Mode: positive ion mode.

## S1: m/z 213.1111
79.0548 <7> "C6H7+"
81.0705 <10> "C6H9+"
83.0497 <5> "C5H7O+"
91.0547 <6> "C7H7+"
93.0704 <12> "C7H9+"
95.0497 <11> "C6H7O+"
95.0859 <7> "C7H11+"
99.0446 <9> "C5H7O2+"
105.0702 <11> "C8H9+"
107.0858 <38> "C8H11+"
109.0651 <20> "C7H9O+"
111.0807 <8> "C7H11O+"
121.1013 <12> "C9H13+ (loss of C2H4O4)"
123.0806 <18> "C8H11O+ (loss of C3H6O3)"
125.0604 <5> "C7H9O2+ (loss of C4H8O2)"
131.0855 <18> "C10H11+ (loss of CH6O4)"
133.0651 <6> "C9H9O+ (loss of C2H8O3)"
133.1010 <10>
135.0805 <19> "C9H11O+ (loss of C2H6O3)"
137.0599 <6> "C8H9O2+ (loss of C3H8O2)"
149.0961 <32> "C10H13O+ (loss of CH2O2 + H2O)"
150.1001 <5>
151.0754 <54> "C9H11O2+ (loss of C2H6O2)"
152.0796 <5>
152.1066 <7>
153.0909 <40> "C9H13O2+ (loss of C2H4O2)"
167.0706 <5> "C9H11O3+ (loss of C2H6O)"
167.1071 <6> "C10H15O2+ (loss of CH2O2)"
169.0859 <100> "C9H13O3+ (loss of C2H4O)"
170.0894 <11>
170.1175 <11>
177.0909 <37> "C11H13O2+ (loss of 2 H2O)"
195.1015 <93> "C11H15O3+ (loss of H2O)"
196.1053 <12>
197.0805 <5> "C10H13O4+ (loss of CH4)"
213.1098 <16>
Call: Ion C11H17O4+, likely [M+H]+ of C11H16O4; structure open. A better scan would help confirm this. Confidence 0.77. tR 1.4 min.
Possible structures for C11H16O4 [M+H]+ (probability): Piterrione D, CC(=O)CCC1=C(CC(C)O)C(=O)OC1 (11%); 6,7-dihydroxy-2-propyl-2,4-octadien-4-olide, CCCC1=CC(=CC(O)C(C)O)OC1=O (3%); other (86%)

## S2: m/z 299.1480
85.0290 <3>
86.0970 <4> "C5H12N+"
87.0446 <17> "C4H7O2+"
89.0602 <100>
90.0637 <2>
95.0496 <3>
99.0445 <4> "C5H7O2+"
100.0760 <5> "C5H10NO+"
107.0706 <2>
109.0650 <3>
116.0711 <3>
123.0806 <3>
131.0704 <2>
133.0860 <56>
134.0894 <2>
139.0390 <7>
141.1022 <5> "C7H13N2O+"
151.0388 <4>
169.0977 <4>
175.0963 <3>
177.1121 <17>
182.0336 <3>
191.0389 <4>
195.1227 <3>
197.1283 <5> "C10H17N2O2+"
198.1489 <2>
201.1237 <3>
229.1546 <8>
239.1479 <5>
251.1250 <3>
257.0695 <3>
263.0600 <3>
281.1327 <4>
283.1750 <49>
284.1783 <3>
299.1464 <37> "precursor"
Call: [M+Na]+ of C14H20N4O2; probably Coumaroyl agmatine, NC(N)=NCCCCNC(=O)C=Cc1ccc(O)cc1 or a near isomer. This ion alone may not settle the call. Confidence 0.76. tR 1.5 min.

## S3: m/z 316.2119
84.0813 <3>
85.0653 <5> "C5H9O+"
86.0969 <2>
87.0445 <6> "C4H7O2+"
99.0444 <4> "C5H7O2+"
102.0917 <4> "C5H12NO+"
115.0391 <5> "C5H7O3+"
123.1169 <4> "C9H15+"
144.0654 <2>
159.0651 <19> "C7H11O4+"
175.0962 <2>
176.0916 <22> "C7H14NO4+"
177.0951 <2>
214.1436 <6> "C11H20NO3+"
216.1228 <86> "C10H18NO4+"
217.1262 <12>
260.1484 <2>
316.2115 <100> "precursor"
Call: [M+H]+ of C16H29NO5; best candidate, uncertain: COC(=O)CCC(=O)OCCN1C(C)(C)CC(O)CC1(C)C. Confidence 0.64. tR 1.5 min.
Possible structures for C16H29NO5 [M+H]+ (probability): COC(=O)CCC(=O)OCCN1C(C)(C)CC(O)CC1(C)C (64%); C=C(CC(=O)OC)OOCCN1C(C)(C)CC(O)CC1(C)C (6%); COC(=O)CCC(=O)OCCN1C(C)(C)CCC(O)C1(C)C (3%); other (27%)

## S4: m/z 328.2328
89.0603 <77> "C4H9O2+"
90.0634 <4>
133.0860 <60>
134.0894 <5>
177.1121 <22> "C8H17O4+"
178.1158 <2>
195.1228 <4> "C8H19O5+"
200.1030 <3>
239.1483 <4>
283.1750 <100> "C12H27O7+ (loss of C2H7N)"
284.1783 <17>
328.2328 <8> "precursor"
Call: [M+NH4]+ of C14H30O7; best candidate, uncertain: CCOCCOCCOCCOCCOCCOCCO. Confidence 0.62. tR 1.6 min.
Possible structures for C14H30O7 [M+NH4]+ (probability): CCOCCOCCOCCOCCOCCOCCO (62%); other (38%)

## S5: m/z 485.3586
84.0813 <5> "C5H10N+ tetrahydropyridinium (piperidine type)"
102.0917 <100> "C5H12NO+"
103.0950 <6>
123.1169 <8> "C9H15+"
128.1071 <6> "C7H14NO+"
184.1695 <5> "C11H22NO+ from *C1CC(C)(C)N(CCO)C(C)(C)C1"
302.1958 <14> "C15H28NO5+ from *OC(=O)CCC(=O)OC1CC(C)(C)N(CCO)C(C)(C)C1"
303.1992 <3>
485.3582 <72> "precursor"
Call: Likely CC1(C)CC(OC(=O)CCC(=O)OC2CC(C)(C)N(CCO)C(C)(C)C2)CC(C)(C)N1CCO (C26H48N2O6, [M+H]+). Confidence 0.72. tR 1.5 min.
Possible structures for C26H48N2O6 [M+H]+ (probability): CC1(C)CC(OC(=O)CCC(=O)OC2CC(C)(C)N(CCO)C(C)(C)C2)CC(C)(C)N1CCO (72%); CCON1C(C)(C)CC(OC(=O)CCC(=O)OC2CC(C)(C)N(OCC)C(C)(C)C2)CC1(C)C (4%); other (24%)

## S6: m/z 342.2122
84.0820 <5>
85.0296 <11>
86.0979 <21>
87.0446 <100> "C4H7O2+"
89.0603 <51> "C4H9O2+"
97.0298 <6>
103.0394 <26> "C4H7O3+"
105.0341 <40> "C7H5O+"
109.0662 <4>
116.0722 <23>
119.0879 <4>
123.0814 <4>
131.0713 <4>
133.0861 <30>
137.0600 <5> "C8H9O2+"
147.0672 <16>
155.1193 <4>
163.0754 <51> "C10H11O2+"
175.0964 <66> "C8H15O4+"
177.1140 <8>
181.0520 <28>
183.1024 <5> "C10H15O3+"
183.1164 <5>
185.0938 <7>
191.0936 <13>
200.1423 <14>
201.1257 <5>
229.1573 <5>
252.1046 <5>
257.0721 <6>
263.1528 <21>
279.1486 <19>
283.1764 <28> "C12H27O7+ (loss of C2H5NO)"
297.1545 <9> "C12H25O8+ (loss of C2H7N)"
326.2217 <11>
342.2160 <17> "precursor"
Call: Best ion formula, uncertain: C14H32NO8+. Confidence 0.65. tR 1.5 min.

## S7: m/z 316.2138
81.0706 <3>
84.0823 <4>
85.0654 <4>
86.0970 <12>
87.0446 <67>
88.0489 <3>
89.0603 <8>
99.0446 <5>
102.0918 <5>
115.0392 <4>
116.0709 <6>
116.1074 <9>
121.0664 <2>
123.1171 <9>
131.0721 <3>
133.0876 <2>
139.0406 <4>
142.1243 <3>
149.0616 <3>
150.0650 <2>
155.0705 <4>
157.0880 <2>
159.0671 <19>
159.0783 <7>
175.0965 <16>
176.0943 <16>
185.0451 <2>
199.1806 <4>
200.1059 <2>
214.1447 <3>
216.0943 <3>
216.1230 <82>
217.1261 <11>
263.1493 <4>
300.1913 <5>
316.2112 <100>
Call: Low-mass fragments fit 123.1171 C9H15+, 116.1074 C6H14NO+, 116.0709 C5H10NO2+, 102.0918 C5H12NO+, 99.0446 C5H7O2+, 89.0603 C4H9O2+, 87.0446 C4H7O2+, 86.0970 C5H12N+. tR 1.6 min.

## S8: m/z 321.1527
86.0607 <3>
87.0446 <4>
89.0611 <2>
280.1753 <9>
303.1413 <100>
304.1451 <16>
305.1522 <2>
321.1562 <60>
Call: No confident match or formula. tR 1.5 min.

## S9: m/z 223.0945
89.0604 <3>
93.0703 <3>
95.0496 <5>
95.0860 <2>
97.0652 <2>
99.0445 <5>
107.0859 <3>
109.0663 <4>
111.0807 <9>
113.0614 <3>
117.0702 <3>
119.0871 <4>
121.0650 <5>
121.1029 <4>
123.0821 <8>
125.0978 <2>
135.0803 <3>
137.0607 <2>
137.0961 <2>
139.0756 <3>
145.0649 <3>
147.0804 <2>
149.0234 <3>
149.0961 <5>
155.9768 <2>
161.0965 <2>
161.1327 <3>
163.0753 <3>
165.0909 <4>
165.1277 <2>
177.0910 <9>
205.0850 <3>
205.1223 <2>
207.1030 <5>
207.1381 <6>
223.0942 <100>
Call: Composition C10H16NaO4+; not identified further. A better scan would help confirm this. tR 1.5 min.

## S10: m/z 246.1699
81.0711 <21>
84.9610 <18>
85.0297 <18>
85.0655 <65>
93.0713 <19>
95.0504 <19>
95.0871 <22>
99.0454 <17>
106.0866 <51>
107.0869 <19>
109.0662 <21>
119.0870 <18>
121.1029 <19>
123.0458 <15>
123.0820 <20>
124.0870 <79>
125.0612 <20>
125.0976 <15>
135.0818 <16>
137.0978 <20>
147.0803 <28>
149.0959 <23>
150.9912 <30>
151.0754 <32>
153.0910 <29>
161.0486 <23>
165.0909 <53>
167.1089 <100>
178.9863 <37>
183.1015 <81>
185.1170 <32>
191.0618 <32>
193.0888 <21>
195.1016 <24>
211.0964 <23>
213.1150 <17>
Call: Best ion formula, uncertain: C12H24NO4+. tR 1.5 min.

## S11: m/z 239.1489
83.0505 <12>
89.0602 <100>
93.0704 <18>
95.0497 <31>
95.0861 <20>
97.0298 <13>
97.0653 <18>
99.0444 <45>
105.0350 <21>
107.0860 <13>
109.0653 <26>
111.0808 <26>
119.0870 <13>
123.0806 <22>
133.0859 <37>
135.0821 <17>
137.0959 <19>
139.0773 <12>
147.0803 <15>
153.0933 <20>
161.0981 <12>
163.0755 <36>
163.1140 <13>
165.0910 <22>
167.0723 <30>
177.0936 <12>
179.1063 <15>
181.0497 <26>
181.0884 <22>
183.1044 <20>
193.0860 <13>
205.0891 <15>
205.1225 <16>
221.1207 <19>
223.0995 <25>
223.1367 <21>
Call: Best ion formula, uncertain: C10H23O6+. tR 1.6 min.

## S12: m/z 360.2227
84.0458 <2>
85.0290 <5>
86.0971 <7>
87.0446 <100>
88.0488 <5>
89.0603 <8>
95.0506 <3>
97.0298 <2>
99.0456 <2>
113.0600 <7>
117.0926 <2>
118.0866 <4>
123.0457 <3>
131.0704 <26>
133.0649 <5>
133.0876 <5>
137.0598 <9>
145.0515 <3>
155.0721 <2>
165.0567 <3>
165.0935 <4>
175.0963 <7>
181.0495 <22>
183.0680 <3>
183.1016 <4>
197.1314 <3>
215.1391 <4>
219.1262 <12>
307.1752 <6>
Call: Low-mass fragments fit 131.0704 C6H11O3+, 113.0600 C6H9O2+, 89.0603 C4H9O2+, 87.0446 C4H7O2+, 86.0971 C5H12N+, 85.0290 C4H5O2+. tR 1.7 min.

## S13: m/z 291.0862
86.0978 <3>
95.0506 <5>
101.0609 <3>
109.0662 <4>
123.0442 <61> "C7H7O2+"
124.0489 <4>
137.0615 <3>
139.0390 <100> "C7H7O3+"
140.0424 <9>
147.0440 <19> "C9H7O2+"
151.0777 <5>
153.0928 <3>
161.0599 <6> "C10H9O2+"
165.0546 <18> "C9H9O3+"
179.0724 <5>
207.0651 <12> "C11H11O4+ (loss of C4H4O2)"
211.1363 <4>
239.1304 <3>
259.0899 <2>
259.1150 <37>
260.1202 <6>
291.0879 <10> "precursor"
Call: Likely epicatechin, Oc1cc(O)c2c(c1)OC(c1ccc(O)c(O)c1)C(O)C2 (C15H14O6, [M+H]+). Confidence 0.82. tR 1.4 min.
Possible structures for C15H14O6 [M+H]+ (probability): epicatechin, Oc1cc(O)c2c(c1)OC(c1ccc(O)c(O)c1)C(O)C2 (82%); Oc1cc(O)c(CC2OC2c2ccc(O)c(O)c2)c(O)c1 (3%); other (15%)

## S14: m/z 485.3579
84.0812 <5> "C5H10N+ tetrahydropyridinium (piperidine type)"
102.0918 <100> "C5H12NO+"
103.0951 <7>
123.1171 <9> "C9H15+"
128.1073 <5> "C7H14NO+"
184.1699 <5> "C11H22NO+ from *C1CC(C)(C)N(CCO)C(C)(C)C1"
302.1959 <14> "C15H28NO5+ from *OC(=O)CCC(=O)OC1CC(C)(C)N(CCO)C(C)(C)C1"
303.1995 <2>
485.3585 <75> "precursor"
Call: Likely CC1(C)CC(OC(=O)CCC(=O)OC2CC(C)(C)N(CCO)C(C)(C)C2)CC(C)(C)N1CCO (C26H48N2O6, [M+H]+). Confidence 0.72. tR 1.6 min.
Possible structures for C26H48N2O6 [M+H]+ (probability): CC1(C)CC(OC(=O)CCC(=O)OC2CC(C)(C)N(CCO)C(C)(C)C2)CC(C)(C)N1CCO (72%); CCON1C(C)(C)CC(OC(=O)CCC(=O)OC2CC(C)(C)N(OCC)C(C)(C)C2)CC1(C)C (4%); other (24%)

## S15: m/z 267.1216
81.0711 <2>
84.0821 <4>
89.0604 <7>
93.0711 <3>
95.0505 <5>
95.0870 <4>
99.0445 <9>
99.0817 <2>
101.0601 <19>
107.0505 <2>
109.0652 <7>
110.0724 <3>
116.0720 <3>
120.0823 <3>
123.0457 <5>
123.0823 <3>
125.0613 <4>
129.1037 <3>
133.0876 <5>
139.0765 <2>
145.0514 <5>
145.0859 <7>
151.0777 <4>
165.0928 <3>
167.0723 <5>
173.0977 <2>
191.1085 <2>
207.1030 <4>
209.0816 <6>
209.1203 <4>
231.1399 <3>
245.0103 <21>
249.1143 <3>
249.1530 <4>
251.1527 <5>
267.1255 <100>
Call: Low-mass fragments fit 109.0652 C7H9O+, 101.0601 C5H9O2+, 99.0445 C5H7O2+, 89.0604 C4H9O2+. Possible markers: 89.0604 (polyethylene glycol unit). tR 1.5 min.

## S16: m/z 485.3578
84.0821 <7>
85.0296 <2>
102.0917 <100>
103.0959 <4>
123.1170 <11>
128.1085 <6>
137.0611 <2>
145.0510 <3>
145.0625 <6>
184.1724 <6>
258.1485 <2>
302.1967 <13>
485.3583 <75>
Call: Ranked ion formulas (unconfirmed): C26H49N2O6+ (score 0.14, explains 41%). Low-mass fragments fit 123.1170 C9H15+, 102.0917 C5H12NO+. tR 1.7 min.

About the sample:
Source given for the study: environmental samples
Acquired on: Q-Exactive
Preparation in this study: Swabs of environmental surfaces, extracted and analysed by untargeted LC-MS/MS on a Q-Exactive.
Setting: human habitat
Material: environmental swab
Study: MS Human Habitat Group 2
Keywords: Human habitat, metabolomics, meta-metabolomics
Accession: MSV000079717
